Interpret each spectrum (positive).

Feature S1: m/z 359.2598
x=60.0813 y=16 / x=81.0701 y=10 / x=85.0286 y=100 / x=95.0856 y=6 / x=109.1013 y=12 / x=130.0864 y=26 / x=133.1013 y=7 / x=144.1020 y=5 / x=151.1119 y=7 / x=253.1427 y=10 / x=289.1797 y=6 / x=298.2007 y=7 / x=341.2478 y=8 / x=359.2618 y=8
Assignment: Tentative composition C23H35O3+. This scan alone may not settle the call. RT 4.0 min.
Fragment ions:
  359.2618: C23H35O3+ precursor
  341.2478: C23H33O2+ loss of H2O
  289.1797: C18H25O3+ loss of C5H10
  151.1119: C10H15O+
  133.1013: C10H13+
  109.1013: C8H13+
  95.0856: C7H11+
  85.0286: C4H5O2+
  81.0701: C6H9+
Possible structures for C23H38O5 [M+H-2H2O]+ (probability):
  Norcholic acid, CC(CC(=O)O)C1CCC2C3C(O)CC4CC(O)CCC4(C)C3CC(O)C12C 35%
  Noravicholic acid, CC(CC(=O)O)C1C(O)CC2C3C(O)CC4CC(O)CCC4(C)C3CCC21C 9%
  something else 56%

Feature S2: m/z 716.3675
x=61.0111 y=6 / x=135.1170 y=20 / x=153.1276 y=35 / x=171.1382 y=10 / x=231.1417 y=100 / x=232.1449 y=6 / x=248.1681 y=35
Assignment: By mass alone: 135.1170 C10H15+. Formula candidates: C35H58NO12S+ (98% of fragment height). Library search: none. RT 3.5 min.

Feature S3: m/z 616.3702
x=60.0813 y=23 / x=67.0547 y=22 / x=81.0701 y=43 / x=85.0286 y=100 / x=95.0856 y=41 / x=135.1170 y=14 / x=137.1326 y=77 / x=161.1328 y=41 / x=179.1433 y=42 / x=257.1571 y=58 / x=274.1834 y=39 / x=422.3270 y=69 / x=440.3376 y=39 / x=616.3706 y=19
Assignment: C31H54NO11+; most likely C31H53NO11 as [M+H]+. No structure assigned. Likely class: Fatty Acyls. RT 3.9 min.
Fragment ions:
  616.3706: C31H54NO11+ precursor
  440.3376: C25H46NO5+
  422.3270: C25H44NO4+
  179.1433: C12H19O+
  161.1328: C12H17+
  137.1326: C10H17+
  135.1170: C10H15+
  95.0856: C7H11+
  85.0286: C4H5O2+
  81.0701: C6H9+
  67.0547: C5H7+
  60.0813: C3H10N+

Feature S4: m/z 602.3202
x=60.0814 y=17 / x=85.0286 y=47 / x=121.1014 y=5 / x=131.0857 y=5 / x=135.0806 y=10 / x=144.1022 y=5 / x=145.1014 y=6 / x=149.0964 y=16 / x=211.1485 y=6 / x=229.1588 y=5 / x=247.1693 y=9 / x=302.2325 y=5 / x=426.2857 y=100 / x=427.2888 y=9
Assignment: By mass alone: 145.1014 C11H13+, 131.0857 C10H11+, 121.1014 C9H13+, 85.0286 C4H5O2+, 60.0814 C3H10N+. Commonly read as 85.0286 (the acylcarnitine marker), though other structures fit. Formula candidates: C29H48NO12+ (100% of fragment height). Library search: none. RT 3.5 min.

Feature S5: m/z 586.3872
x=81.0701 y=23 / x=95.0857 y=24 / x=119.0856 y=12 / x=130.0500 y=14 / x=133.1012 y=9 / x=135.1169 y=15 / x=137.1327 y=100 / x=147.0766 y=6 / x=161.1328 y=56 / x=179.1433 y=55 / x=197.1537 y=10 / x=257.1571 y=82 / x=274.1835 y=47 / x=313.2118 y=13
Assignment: By mass alone: 161.1328 C12H17+, 147.0766 C5H11N2O3+, 137.1327 C10H17+, 135.1169 C10H15+, 133.1012 C10H13+, 130.0500 C5H8NO3+, 119.0856 C9H11+, 95.0857 C7H11+, 81.0701 C6H9+. No confident formula. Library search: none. RT 3.9 min.

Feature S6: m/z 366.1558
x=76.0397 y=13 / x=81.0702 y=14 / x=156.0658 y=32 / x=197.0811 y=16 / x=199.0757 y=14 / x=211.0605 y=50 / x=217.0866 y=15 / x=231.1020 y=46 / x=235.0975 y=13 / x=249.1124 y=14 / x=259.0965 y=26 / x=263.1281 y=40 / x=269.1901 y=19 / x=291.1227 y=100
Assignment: Neutral losses: C2H5NO2 to 291.1227. Formula candidates: C18H24NO7+ (95% of fragment height). Under C18H24NO7+: peaks explained: 291.1227 C16H19O5+, 263.1281 C15H19O4+, 259.0965 C15H15O4+, 249.1124 C14H17O4+, 235.0975 C13H15O4+, 231.1020 C14H15O3+, 217.0866 C13H13O3+, 211.0605 C10H11O5+, 199.0757 C13H11O2+, 197.0811 C10H13O4+, 156.0658 C7H10NO3+, 81.0702 C6H9+. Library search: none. RT 3.4 min.

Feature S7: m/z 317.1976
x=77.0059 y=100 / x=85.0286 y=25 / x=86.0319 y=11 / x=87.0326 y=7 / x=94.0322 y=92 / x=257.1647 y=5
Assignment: Tentative composition C16H29O6+. This scan alone may not settle the call. Much of the strong signal is not assigned to this ion. RT 3.8 min.

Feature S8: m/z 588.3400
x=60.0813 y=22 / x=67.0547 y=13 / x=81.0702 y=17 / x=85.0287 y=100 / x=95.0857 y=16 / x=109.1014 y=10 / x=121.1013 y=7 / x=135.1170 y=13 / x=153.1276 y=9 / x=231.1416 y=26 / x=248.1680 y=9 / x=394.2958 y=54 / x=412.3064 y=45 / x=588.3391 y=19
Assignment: C29H50NO11+; most likely C29H49NO11 as [M+H]+. No structure assigned. RT 3.5 min.
Fragment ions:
  588.3391: C29H50NO11+ precursor
  412.3064: C23H42NO5+
  394.2958: C23H40NO4+
  153.1276: C10H17O+
  135.1170: C10H15+
  121.1013: C9H13+
  109.1014: C8H13+
  95.0857: C7H11+
  85.0287: C4H5O2+
  81.0702: C6H9+
  67.0547: C5H7+
  60.0813: C3H10N+

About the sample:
Sample origin: Homo sapiens
Mass spectrometer: Q Exactive
Material: urine
Extract: methanol
Method: C18 positive ESI, Q Exactive
Clinical group: healthy
Project: Amerindians UrbanizationGradient
